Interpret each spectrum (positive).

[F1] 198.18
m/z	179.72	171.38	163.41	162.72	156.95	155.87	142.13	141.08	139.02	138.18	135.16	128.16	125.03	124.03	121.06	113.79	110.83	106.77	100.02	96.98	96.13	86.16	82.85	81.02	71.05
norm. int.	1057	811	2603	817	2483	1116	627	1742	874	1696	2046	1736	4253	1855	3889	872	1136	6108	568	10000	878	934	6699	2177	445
Ion formula probably C12H24NO+. This spectrum alone may not be enough to confirm it. RT 1889 s. Energy setting: 35.

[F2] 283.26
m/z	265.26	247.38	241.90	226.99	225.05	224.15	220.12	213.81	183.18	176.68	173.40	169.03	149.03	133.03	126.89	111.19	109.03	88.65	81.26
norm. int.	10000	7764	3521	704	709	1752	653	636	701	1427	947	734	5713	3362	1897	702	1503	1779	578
Ion formula probably C18H35O2+. This spectrum alone may not be enough to confirm it. RT 1906 s. Energy setting: 35.

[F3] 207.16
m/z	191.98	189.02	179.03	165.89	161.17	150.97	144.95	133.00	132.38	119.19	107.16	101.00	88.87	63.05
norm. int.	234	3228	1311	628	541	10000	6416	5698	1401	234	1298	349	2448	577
Ion formula probably C10H23O4+. This spectrum alone may not be enough to confirm it. RT 1924 s. Energy setting: 35.

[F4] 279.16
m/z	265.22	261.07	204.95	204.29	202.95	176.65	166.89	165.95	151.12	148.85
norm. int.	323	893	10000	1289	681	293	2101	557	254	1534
Ion formula probably C16H23O4+. This spectrum alone may not be enough to confirm it. RT 1947 s. Energy setting: 35.

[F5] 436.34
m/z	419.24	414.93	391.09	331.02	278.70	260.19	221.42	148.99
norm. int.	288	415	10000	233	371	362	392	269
Ion formula probably C26H46NO4+. This spectrum alone may not be enough to confirm it. RT 1962 s. Energy setting: 35.

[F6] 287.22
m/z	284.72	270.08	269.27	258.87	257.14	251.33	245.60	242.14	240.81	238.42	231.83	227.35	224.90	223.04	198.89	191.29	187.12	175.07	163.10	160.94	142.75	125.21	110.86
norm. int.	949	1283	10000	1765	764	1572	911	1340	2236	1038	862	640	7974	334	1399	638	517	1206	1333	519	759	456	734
Ion formula probably C16H31O4+. A better scan would help confirm this. RT 1974 s. Energy setting: 35.

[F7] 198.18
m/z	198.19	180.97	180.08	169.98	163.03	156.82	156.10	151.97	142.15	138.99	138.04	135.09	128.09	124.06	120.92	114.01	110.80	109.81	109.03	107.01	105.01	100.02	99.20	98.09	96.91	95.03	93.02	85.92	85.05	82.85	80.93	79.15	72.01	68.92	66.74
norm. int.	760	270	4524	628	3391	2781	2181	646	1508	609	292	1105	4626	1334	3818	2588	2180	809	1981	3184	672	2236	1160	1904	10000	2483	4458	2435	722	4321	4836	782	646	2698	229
Ion formula probably C12H24NO+. This spectrum alone may not be enough to confirm it. RT 1986 s. Energy setting: 35.

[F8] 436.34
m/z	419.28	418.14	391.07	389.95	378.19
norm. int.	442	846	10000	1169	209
Ion formula probably C26H46NO4+. This spectrum alone may not be enough to confirm it. RT 2012 s. Energy setting: 35.

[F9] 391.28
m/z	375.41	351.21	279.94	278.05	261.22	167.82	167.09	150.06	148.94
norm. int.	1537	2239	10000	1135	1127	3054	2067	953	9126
Ion formula probably C24H39O4+. This spectrum alone may not be enough to confirm it. RT 2017 s. Energy setting: 35.

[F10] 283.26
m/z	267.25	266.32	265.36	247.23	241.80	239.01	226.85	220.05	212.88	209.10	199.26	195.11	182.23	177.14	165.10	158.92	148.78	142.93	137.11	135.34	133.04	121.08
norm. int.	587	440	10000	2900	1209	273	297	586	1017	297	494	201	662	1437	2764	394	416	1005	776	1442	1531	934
Ion formula probably C18H35O2+. This spectrum alone may not be enough to confirm it. RT 2027 s. Energy setting: 35.

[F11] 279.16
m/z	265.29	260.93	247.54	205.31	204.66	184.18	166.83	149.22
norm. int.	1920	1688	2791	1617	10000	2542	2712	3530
Ion formula probably C16H23O4+. This spectrum alone may not be enough to confirm it. RT 2029 s. Energy setting: 35.

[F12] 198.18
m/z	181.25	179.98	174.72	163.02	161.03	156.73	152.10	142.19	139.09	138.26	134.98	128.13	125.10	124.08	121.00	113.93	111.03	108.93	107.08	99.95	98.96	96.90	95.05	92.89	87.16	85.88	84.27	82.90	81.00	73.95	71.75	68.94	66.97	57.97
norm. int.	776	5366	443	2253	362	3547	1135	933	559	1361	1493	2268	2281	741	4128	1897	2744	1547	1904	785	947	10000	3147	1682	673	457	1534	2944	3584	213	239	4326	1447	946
Ion formula probably C12H24NO+. This spectrum alone may not be enough to confirm it. RT 2038 s. Energy setting: 35.

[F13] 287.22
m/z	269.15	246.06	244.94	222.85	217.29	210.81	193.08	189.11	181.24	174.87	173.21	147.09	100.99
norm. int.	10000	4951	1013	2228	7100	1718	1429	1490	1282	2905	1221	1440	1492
Ion formula probably C16H31O4+. This spectrum alone may not be enough to confirm it. RT 2054 s. Energy setting: 35.

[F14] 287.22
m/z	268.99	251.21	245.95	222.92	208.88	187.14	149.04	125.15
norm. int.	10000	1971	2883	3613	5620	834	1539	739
Ion formula probably C16H31O4+. A better scan would help confirm this. RT 2078 s. Energy setting: 35.

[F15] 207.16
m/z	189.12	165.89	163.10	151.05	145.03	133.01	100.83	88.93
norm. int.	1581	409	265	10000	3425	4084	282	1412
Ion formula probably C10H23O4+. This spectrum alone may not be enough to confirm it. RT 2081 s. Energy setting: 35.

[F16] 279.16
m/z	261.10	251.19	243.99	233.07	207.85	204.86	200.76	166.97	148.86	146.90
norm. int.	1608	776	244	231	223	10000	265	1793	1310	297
Ion formula probably C16H23O4+. This spectrum alone may not be enough to confirm it. RT 2087 s. Energy setting: 35.

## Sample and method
Mass spectrometer: LTQ-FT (Thermo Fisher Scientific)
Run details: blank injection
Dataset: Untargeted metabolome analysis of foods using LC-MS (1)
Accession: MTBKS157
